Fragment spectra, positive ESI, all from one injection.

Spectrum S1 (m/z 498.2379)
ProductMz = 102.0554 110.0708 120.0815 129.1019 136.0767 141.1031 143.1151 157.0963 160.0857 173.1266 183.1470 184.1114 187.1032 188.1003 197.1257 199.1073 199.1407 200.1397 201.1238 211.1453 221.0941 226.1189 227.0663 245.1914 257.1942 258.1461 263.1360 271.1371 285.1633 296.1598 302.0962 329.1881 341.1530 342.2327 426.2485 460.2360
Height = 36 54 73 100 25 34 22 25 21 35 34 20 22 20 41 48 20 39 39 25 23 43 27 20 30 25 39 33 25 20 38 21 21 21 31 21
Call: By mass alone: 141.1031 C7H13N2O+, 102.0554 C4H8NO2+. Formula: undetermined. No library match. tR 3.6 min.

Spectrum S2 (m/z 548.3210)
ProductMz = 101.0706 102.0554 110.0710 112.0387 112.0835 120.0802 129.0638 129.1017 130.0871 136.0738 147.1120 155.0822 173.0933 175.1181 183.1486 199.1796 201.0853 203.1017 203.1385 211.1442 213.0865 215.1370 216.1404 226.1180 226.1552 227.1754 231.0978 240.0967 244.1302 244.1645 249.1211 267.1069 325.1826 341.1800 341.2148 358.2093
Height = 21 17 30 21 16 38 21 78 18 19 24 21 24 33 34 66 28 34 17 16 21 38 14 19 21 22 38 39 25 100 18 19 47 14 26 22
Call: Tentative composition C27H50NO8S+. The call may need more than this one scan. tR 3.7 min.

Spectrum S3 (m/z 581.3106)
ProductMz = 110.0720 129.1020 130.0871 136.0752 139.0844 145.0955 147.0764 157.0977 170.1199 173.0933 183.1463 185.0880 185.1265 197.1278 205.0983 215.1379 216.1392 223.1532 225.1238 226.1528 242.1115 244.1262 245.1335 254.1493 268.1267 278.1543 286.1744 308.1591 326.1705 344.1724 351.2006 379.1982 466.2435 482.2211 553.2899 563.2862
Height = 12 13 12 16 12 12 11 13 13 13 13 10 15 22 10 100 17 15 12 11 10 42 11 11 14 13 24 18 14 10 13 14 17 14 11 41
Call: By mass alone: 145.0955 C6H13N2O2+, 130.0871 C6H12NO2+. Formula: undetermined. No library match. tR 3.7 min.

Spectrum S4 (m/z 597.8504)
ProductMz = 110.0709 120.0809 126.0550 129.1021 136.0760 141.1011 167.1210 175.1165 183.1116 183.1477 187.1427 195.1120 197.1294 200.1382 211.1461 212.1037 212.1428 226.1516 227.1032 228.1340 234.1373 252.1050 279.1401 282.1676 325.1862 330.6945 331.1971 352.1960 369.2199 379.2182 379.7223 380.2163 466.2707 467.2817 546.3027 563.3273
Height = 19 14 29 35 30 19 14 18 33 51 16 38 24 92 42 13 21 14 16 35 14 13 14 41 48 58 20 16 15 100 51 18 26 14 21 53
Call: Formula: undetermined. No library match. tR 3.8 min.

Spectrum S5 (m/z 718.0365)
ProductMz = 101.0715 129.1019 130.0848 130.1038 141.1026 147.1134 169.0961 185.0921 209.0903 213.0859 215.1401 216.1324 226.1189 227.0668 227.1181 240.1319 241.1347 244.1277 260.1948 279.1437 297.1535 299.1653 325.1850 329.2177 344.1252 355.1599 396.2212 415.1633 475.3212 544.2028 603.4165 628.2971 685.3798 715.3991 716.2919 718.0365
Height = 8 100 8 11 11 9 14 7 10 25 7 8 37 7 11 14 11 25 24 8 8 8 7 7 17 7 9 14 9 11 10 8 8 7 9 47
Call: By mass alone: 101.0715 C4H9N2O+. Formula: undetermined. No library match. tR 3.8 min.

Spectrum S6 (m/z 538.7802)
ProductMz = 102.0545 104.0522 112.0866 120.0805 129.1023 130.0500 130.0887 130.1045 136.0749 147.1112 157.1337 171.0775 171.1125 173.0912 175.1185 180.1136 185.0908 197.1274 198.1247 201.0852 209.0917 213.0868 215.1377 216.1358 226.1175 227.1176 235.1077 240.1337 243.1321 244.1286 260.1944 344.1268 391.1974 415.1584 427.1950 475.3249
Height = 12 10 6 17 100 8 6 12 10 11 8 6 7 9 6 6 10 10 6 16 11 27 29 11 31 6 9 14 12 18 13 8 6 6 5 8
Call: By mass alone: 147.1112 C6H15N2O2+, 102.0545 C4H8NO2+. Formula: undetermined. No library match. tR 3.8 min.

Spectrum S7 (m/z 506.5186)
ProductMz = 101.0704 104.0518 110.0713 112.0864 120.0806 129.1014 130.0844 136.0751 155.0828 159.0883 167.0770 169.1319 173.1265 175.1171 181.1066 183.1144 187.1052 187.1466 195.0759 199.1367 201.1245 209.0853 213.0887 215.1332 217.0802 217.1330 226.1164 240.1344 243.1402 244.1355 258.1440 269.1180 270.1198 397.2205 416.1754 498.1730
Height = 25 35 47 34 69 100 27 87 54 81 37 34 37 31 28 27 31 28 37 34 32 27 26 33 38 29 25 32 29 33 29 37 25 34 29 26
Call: By mass alone: 101.0704 C4H9N2O+. Formula: undetermined. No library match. tR 3.8 min.

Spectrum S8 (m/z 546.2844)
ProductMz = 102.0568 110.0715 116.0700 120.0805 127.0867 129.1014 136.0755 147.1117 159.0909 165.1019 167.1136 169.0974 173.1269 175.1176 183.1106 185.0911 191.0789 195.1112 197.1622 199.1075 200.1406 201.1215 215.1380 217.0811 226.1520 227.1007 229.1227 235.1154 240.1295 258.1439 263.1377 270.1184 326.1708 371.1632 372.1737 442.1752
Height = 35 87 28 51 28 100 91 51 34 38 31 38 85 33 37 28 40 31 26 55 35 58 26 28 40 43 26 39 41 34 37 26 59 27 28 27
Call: By mass alone: 116.0700 C5H10NO2+. Formula: undetermined. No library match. tR 3.9 min.

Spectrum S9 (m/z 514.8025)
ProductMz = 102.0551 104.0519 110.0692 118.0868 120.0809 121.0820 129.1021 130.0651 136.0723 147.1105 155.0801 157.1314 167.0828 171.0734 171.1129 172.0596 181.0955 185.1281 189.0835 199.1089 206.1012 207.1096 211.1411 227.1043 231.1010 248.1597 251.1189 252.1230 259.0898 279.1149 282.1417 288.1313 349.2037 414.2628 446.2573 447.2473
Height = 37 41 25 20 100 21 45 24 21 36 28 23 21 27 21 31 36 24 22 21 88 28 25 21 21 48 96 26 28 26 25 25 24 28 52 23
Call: By mass alone: 130.0651 C9H8N+, 118.0868 C5H12NO2+, 102.0551 C4H8NO2+. Formula: undetermined. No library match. tR 3.9 min.

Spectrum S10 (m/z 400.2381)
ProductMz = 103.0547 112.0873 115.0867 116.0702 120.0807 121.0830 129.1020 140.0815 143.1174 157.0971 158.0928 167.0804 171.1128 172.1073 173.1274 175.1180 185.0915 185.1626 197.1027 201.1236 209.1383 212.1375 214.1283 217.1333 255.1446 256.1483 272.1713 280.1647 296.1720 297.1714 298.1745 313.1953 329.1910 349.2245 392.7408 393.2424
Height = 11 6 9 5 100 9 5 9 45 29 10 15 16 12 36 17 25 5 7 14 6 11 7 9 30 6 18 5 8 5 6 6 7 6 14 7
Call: By mass alone: 115.0867 C5H11N2O+, 103.0547 C8H7+. Formula: undetermined. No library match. tR 3.9 min.

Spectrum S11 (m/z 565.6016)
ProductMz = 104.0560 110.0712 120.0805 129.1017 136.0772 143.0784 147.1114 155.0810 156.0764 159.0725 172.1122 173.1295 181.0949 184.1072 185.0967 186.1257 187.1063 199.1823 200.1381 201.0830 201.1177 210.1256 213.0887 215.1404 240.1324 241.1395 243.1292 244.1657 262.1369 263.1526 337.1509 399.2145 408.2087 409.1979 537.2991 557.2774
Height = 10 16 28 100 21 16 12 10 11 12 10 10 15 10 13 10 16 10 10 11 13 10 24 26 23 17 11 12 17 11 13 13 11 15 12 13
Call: By mass alone: 172.1122 C12H14N+, 147.1114 C6H15N2O2+. Ranked ion formulas (unconfirmed): C37H77N2O+ 0.10. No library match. tR 4.0 min.

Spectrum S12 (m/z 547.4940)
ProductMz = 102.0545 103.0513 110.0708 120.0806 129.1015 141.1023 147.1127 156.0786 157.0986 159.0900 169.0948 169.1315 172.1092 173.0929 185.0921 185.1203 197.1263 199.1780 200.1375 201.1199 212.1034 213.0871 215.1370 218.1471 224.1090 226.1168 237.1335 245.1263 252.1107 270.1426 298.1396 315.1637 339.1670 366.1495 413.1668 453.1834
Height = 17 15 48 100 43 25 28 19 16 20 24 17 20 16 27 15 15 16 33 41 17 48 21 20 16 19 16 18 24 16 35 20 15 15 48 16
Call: By mass alone: 102.0545 C4H8NO2+. Formula: undetermined. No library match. tR 4.0 min.

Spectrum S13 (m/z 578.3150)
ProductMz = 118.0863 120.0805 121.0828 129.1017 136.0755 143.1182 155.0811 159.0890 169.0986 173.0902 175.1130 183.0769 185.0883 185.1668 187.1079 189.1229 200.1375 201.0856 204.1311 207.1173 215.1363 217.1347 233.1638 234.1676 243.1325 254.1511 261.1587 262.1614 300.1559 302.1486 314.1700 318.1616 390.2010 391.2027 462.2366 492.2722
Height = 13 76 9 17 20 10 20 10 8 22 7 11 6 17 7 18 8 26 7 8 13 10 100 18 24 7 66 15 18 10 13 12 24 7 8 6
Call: Ion C28H44N5O8+, likely [M+H]+ of C28H43N5O8; structure open. tR 4.0 min.
Peak assignments: 390.2010 C20H28N3O5+ loss of C8H16N2O3 | 314.1700 C14H24N3O5+ | 302.1486 C16H20N3O3+ | 261.1587 C15H21N2O2+ | 243.1325 C11H19N2O4+ | 233.1638 C14H21N2O+ | 217.1347 C13H17N2O+ | 207.1173 C16H15+ | 201.0856 C8H13N2O4+ | 200.1375 C9H18N3O2+ | 189.1229 C8H17N2O3+ | 187.1079 C8H15N2O3+ | 183.0769 C8H11N2O3+ | 155.0811 C7H11N2O2+ | 143.1182 C7H15N2O+ | 136.0755 C8H10NO+ | 118.0863 C5H12NO2+
Structure candidates for C28H43N5O8 [M+H]+, most likely first: 8% CCC(C)C(NC(=O)C(N)Cc1ccccc1)C(=O)NC(CCC(=O)O)C(=O)NC(C)C(=O)NC(C(=O)O)C(C)C (in silico) | 5% CC(C)CC(NC(=O)C(N)Cc1ccccc1)C(=O)NC(CCC(=O)O)C(=O)NC(C)C(=O)NC(C(=O)O)C(C)C (in silico) | 87% not listed

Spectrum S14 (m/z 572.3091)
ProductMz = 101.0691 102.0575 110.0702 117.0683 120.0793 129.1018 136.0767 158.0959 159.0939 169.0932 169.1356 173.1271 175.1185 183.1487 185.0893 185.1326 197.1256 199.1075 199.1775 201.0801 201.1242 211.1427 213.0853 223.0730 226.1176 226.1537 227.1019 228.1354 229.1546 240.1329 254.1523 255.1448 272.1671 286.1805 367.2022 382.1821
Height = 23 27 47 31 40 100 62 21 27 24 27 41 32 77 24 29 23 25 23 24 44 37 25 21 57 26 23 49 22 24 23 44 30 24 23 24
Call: By mass alone: 158.0959 C11H12N+, 101.0691 C4H9N2O+. Formula: undetermined. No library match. tR 4.1 min.

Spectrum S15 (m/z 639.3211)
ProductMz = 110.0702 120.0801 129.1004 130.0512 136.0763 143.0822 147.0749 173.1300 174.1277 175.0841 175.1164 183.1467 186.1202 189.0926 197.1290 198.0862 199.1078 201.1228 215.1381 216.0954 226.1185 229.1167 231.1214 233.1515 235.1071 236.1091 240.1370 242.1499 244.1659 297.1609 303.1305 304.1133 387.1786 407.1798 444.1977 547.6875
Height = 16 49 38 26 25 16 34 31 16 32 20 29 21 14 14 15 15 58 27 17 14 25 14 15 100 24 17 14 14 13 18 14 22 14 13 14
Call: By mass alone: 174.1277 C12H16N+, 147.0749 C5H11N2O3+. Formula: undetermined. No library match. tR 4.2 min.

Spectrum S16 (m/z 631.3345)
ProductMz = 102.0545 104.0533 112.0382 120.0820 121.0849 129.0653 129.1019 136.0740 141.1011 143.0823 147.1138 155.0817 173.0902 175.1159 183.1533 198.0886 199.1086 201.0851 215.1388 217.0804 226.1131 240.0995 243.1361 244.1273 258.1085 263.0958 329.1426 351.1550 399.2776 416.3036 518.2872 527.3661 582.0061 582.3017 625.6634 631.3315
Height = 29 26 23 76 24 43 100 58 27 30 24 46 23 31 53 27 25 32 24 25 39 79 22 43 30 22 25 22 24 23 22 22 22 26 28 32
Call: By mass alone: 102.0545 C4H8NO2+. Formula: undetermined. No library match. tR 4.2 min.

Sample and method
Organism: Mus musculus
Instrument: maXis
Preparation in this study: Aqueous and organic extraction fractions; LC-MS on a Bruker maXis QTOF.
Extract: aqueous
Project: Mouse dataset
